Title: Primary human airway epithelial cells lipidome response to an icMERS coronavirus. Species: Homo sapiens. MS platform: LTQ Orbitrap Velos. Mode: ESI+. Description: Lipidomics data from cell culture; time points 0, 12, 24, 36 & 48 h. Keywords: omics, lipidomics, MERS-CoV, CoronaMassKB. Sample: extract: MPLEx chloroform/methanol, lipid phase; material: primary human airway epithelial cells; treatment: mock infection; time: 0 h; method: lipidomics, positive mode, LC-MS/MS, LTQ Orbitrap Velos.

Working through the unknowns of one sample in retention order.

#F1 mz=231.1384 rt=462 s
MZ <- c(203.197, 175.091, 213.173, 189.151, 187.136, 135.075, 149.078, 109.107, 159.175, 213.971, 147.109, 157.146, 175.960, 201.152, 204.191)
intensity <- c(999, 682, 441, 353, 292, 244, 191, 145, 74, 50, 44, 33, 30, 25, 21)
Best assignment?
Composition C15H19O2+; not identified further. This scan alone may not settle the call. Much of the strong signal is not assigned to this ion.

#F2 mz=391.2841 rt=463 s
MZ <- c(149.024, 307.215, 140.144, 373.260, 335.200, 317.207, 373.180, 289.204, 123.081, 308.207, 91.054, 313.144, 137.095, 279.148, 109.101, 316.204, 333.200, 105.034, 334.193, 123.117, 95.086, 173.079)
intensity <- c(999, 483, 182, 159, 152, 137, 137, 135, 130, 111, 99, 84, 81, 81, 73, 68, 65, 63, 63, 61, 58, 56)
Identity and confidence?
By mass alone: 140.144 C9H18N+, 123.117 C9H15+, 123.081 C8H11O+, 109.101 C8H13+, 95.086 C7H11+, 91.054 C7H7+.

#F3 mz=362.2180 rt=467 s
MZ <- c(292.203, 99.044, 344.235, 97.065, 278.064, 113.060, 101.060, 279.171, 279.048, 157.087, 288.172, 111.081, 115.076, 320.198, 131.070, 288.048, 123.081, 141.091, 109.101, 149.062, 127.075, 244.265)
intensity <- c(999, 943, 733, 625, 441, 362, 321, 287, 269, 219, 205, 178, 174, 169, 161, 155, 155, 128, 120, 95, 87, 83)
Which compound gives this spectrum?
Tentative composition C17H32NO7+. This spectrum alone may not be enough to confirm it. Estimated probability 0.56.
Peak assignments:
97.065: C6H9O+
99.044: C5H7O2+
101.060: C5H9O2+
109.101: C8H13+
111.081: C7H11O+
113.060: C6H9O2+
115.076: C6H11O2+
123.081: C8H11O+
127.075: C7H11O2+
131.070: C6H11O3+
141.091: C8H13O2+
157.087: C8H13O3+

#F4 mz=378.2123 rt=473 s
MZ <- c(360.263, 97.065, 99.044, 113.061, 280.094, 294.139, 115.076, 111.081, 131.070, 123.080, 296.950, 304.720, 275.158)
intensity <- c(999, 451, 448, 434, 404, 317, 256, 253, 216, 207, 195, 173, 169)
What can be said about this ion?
Tentative composition C17H32NO8+. This spectrum alone may not be enough to confirm it. Estimated probability 0.60.
Peak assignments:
97.065: C6H9O+
99.044: C5H7O2+
111.081: C7H11O+
113.061: C6H9O2+
115.076: C6H11O2+
123.080: C8H11O+
131.070: C6H11O3+

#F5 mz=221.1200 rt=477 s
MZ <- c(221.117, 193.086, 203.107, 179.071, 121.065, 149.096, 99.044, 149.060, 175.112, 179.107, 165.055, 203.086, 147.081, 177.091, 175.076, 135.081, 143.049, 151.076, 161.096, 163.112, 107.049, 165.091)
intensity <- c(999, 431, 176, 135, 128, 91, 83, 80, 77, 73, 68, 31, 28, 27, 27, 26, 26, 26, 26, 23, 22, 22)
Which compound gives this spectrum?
C13H17O3+; most likely C13H16O3 as [M+H]+. No structure assigned. Estimated probability 0.82.
Peak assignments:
99.044: C5H7O2+ (loss of C8H10O)
107.049: C7H7O+ (loss of C6H10O2)
121.065: C8H9O+ (loss of C5H8O2)
135.081: C9H11O+ (loss of C4H6O2)
143.049: C10H7O+ (loss of C3H10O2)
147.081: C10H11O+ (loss of C3H6O2)
149.060: C9H9O2+ (loss of C4H8O)
149.096: C10H13O+ (loss of C3H4O2)
151.076: C9H11O2+ (loss of C4H6O)
161.096: C11H13O+ (loss of C2H4O2)
163.112: C11H15O+ (loss of C2H2O2)
165.055: C9H9O3+ (loss of C4H8)
165.091: C10H13O2+ (loss of C3H4O)
175.076: C11H11O2+ (loss of C2H6O)
175.112: C12H15O+ (loss of CH2O2)
177.091: C11H13O2+ (loss of C2H4O)
179.071: C10H11O3+ (loss of C3H6)
179.107: C11H15O2+ (loss of C2H2O)
193.086: C11H13O3+ (loss of C2H4)
203.107: C13H15O2+ (loss of H2O)
221.117: precursor

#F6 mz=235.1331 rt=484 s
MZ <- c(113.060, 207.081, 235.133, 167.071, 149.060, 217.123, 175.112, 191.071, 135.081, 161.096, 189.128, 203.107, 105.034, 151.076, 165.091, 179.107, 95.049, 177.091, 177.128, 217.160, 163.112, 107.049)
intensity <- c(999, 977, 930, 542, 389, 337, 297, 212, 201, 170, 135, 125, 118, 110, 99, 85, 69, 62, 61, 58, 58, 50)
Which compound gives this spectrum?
C14H19O3+; most likely C14H18O3 as [M+H]+. No structure assigned. Estimated probability 0.88.
Peak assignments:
95.049: C6H7O+ (loss of C8H12O2)
105.034: C7H5O+ (loss of C7H14O2)
107.049: C7H7O+ (loss of C7H12O2)
113.060: C6H9O2+ (loss of C8H10O)
135.081: C9H11O+ (loss of C5H8O2)
149.060: C9H9O2+ (loss of C5H10O)
151.076: C9H11O2+ (loss of C5H8O)
161.096: C11H13O+ (loss of C3H6O2)
163.112: C11H15O+ (loss of C3H4O2)
165.091: C10H13O2+ (loss of C4H6O)
167.071: C9H11O3+ (loss of C5H8)
175.112: C12H15O+ (loss of C2H4O2)
177.091: C11H13O2+ (loss of C3H6O)
177.128: C12H17O+ (loss of C2H2O2)
179.107: C11H15O2+ (loss of C3H4O)
189.128: C13H17O+ (loss of CH2O2)
191.071: C11H11O3+ (loss of C3H8)
203.107: C13H15O2+ (loss of CH4O)
217.123: C14H17O2+ (loss of H2O)
235.133: precursor

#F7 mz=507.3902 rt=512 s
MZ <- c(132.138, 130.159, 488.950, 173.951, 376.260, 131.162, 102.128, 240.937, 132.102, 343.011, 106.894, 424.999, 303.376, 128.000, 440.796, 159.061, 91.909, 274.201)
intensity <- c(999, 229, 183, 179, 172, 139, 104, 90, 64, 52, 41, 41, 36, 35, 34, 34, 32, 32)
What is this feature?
By mass alone: 132.138 C7H18NO+, 132.102 C6H14NO2+, 130.159 C8H20N+, 102.128 C6H16N+.

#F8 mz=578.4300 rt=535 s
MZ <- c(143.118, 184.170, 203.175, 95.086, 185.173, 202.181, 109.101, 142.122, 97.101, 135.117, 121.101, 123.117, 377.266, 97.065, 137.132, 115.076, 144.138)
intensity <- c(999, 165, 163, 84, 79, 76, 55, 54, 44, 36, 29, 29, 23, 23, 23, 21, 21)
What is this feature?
By mass alone: 109.101 C8H13+, 95.086 C7H11+.
